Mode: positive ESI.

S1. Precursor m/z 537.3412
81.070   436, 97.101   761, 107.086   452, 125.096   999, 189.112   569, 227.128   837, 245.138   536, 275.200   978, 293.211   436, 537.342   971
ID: Candidate ion formulas, none certain: C30H49O8+ (score 0.87, explains 96%). The first would be C30H48O8 as [M+H]+. If C30H49O8+: peaks explained: 293.211 C18H29O3+, 275.200 C18H27O2+, 245.138 C12H21O5+, 227.128 C12H19O4+, 189.112 C9H17O4+, 107.086 C8H11+, 97.101 C7H13+, 81.070 C6H9+. Observed at 315 s.

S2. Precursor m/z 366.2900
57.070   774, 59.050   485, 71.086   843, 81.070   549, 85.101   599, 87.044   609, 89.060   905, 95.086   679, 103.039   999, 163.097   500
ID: Low-mass fragments fit 103.039 C4H7O3+, 95.086 C7H11+, 89.060 C4H9O2+, 87.044 C4H7O2+, 85.101 C6H13+, 81.070 C6H9+, 71.086 C5H11+, 59.050 C3H7O+, 57.070 C4H9+. Observed at 315 s.

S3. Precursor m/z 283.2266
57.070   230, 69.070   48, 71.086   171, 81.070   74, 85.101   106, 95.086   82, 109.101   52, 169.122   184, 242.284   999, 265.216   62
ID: Ion formula C17H31O3+; adduct and structure open. A better scan would help confirm this. Much of the strong signal is not assigned to this ion. Observed at 315 s.

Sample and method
Organism or sample type: Homo sapiens
Instrument: Q Exactive
Extract: ethanol-water (9:1)
Clinical group: healthy
Material: nasal cavity
Method: C18 positive ESI, Q Exactive
Study: Amerindians UrbanizationGradient
Tags: feces, urine, skin, urban
